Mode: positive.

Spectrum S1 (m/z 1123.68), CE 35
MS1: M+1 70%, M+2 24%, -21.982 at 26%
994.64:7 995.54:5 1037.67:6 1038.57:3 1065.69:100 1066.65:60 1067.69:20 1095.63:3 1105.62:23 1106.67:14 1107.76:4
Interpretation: Ion formula probably C60H92N8NaO11+. This spectrum alone may not be enough to confirm it. Retention time: 1872 s.

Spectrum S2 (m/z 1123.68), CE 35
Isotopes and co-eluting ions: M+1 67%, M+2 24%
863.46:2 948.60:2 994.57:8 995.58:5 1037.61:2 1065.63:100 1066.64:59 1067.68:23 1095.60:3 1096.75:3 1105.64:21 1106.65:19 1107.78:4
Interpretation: Ion formula probably C60H92N8NaO11+. This spectrum alone may not be enough to confirm it. Retention time: 1784 s.
Ranked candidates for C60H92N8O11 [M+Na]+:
Aureobasidin A, CCC(C)C1NC(=O)C2CCCN2C(=O)C(Cc2ccccc2)N(C)C(=O)C(Cc2ccccc2)NC(=O)C(C(C)C)N(C)C(=O)C(C(C)CC)OC(=O)C(C(C)(C)O)N(C)C(=O)C(CC(C)C)NC(=O)C(C(C)C)N(C)C1=O: 30%
other: 70%

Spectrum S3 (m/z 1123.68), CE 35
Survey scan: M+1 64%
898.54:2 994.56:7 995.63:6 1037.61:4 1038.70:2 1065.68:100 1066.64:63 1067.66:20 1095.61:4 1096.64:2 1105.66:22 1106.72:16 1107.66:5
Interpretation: Ion formula probably C60H92N8NaO11+. This spectrum alone may not be enough to confirm it. Retention time: 1965 s.

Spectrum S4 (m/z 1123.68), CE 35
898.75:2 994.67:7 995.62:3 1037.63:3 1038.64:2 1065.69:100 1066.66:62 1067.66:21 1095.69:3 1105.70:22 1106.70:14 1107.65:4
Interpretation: Ion formula probably C60H92N8NaO11+. This spectrum alone may not be enough to confirm it. Retention time: 1807 s.
Ranked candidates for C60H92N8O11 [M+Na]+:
Aureobasidin A, CCC(C)C1NC(=O)C2CCCN2C(=O)C(Cc2ccccc2)N(C)C(=O)C(Cc2ccccc2)NC(=O)C(C(C)C)N(C)C(=O)C(C(C)CC)OC(=O)C(C(C)(C)O)N(C)C(=O)C(CC(C)C)NC(=O)C(C(C)C)N(C)C1=O: 46%
other: 54%

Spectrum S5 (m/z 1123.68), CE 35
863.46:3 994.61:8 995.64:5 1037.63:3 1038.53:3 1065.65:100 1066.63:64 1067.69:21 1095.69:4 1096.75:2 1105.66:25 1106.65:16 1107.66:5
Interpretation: Ion formula probably C60H92N8NaO11+. This spectrum alone may not be enough to confirm it. Retention time: 1263 s.

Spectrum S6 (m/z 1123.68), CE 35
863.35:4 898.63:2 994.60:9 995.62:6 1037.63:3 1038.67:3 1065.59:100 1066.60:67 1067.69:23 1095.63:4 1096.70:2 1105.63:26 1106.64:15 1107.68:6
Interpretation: Ion formula probably C60H92N8NaO11+. This spectrum alone may not be enough to confirm it. Retention time: 1913 s.

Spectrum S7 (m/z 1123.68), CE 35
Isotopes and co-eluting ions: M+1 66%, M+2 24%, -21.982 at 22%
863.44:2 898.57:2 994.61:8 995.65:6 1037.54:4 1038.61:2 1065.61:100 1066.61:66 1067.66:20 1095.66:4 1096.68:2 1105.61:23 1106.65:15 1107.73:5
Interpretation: Ion formula probably C60H92N8NaO11+. This spectrum alone may not be enough to confirm it. Retention time: 2055 s.

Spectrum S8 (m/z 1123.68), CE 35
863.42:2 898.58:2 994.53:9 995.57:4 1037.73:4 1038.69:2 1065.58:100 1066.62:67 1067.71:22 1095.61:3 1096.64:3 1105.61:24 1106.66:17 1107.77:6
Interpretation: Ion formula probably C60H92N8NaO11+. This spectrum alone may not be enough to confirm it. Retention time: 1548 s.

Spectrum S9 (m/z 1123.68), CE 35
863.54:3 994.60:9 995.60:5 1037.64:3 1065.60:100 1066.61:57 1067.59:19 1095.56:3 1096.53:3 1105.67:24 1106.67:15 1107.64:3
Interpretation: Ion formula probably C60H92N8NaO11+. This spectrum alone may not be enough to confirm it. Retention time: 1719 s.
Ranked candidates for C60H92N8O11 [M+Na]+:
Aureobasidin A, CCC(C)C1NC(=O)C2CCCN2C(=O)C(Cc2ccccc2)N(C)C(=O)C(Cc2ccccc2)NC(=O)C(C(C)C)N(C)C(=O)C(C(C)CC)OC(=O)C(C(C)(C)O)N(C)C(=O)C(CC(C)C)NC(=O)C(C(C)C)N(C)C1=O: 40%
other: 60%

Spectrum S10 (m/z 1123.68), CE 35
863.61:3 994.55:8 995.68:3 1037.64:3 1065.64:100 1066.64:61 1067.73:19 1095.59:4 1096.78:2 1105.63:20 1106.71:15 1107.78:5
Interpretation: Ion formula probably C60H92N8NaO11+. This spectrum alone may not be enough to confirm it. Retention time: 2024 s.

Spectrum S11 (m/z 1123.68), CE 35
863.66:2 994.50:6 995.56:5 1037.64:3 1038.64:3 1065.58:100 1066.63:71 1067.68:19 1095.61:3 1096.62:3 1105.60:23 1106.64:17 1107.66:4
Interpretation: Ion formula probably C60H92N8NaO11+. This spectrum alone may not be enough to confirm it. Retention time: 1640 s.

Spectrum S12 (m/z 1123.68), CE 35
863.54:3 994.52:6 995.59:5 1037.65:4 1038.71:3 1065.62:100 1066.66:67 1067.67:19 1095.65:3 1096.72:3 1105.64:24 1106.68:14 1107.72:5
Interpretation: Ion formula probably C60H92N8NaO11+. This spectrum alone may not be enough to confirm it. Retention time: 1466 s.
Ranked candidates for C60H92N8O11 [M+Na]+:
Aureobasidin A, CCC(C)C1NC(=O)C2CCCN2C(=O)C(Cc2ccccc2)N(C)C(=O)C(Cc2ccccc2)NC(=O)C(C(C)C)N(C)C(=O)C(C(C)CC)OC(=O)C(C(C)(C)O)N(C)C(=O)C(CC(C)C)NC(=O)C(C(C)C)N(C)C1=O: 40%
other: 60%

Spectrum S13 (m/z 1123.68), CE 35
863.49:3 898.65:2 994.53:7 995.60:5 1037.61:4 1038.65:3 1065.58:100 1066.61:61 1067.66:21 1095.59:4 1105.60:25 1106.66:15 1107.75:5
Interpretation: Ion formula probably C60H92N8NaO11+. This spectrum alone may not be enough to confirm it. Retention time: 1841 s.

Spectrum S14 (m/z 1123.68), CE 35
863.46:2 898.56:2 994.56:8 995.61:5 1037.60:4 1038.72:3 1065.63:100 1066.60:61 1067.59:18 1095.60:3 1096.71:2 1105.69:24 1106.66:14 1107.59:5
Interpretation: Ion formula probably C60H92N8NaO11+. This spectrum alone may not be enough to confirm it. Retention time: 1344 s.

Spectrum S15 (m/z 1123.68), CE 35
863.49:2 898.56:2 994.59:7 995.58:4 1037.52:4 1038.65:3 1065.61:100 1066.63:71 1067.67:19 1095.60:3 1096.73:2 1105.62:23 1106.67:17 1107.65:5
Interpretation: Ion formula probably C60H92N8NaO11+. This spectrum alone may not be enough to confirm it. Retention time: 1610 s.

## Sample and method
Species named by the depositors: Lotus japonicus
Mass spectrometer: LTQ-FT (Thermo Fisher Scientific)
Sample: organism: Lotus japonicus; tissue: stem; ecotype: MG-20
Title: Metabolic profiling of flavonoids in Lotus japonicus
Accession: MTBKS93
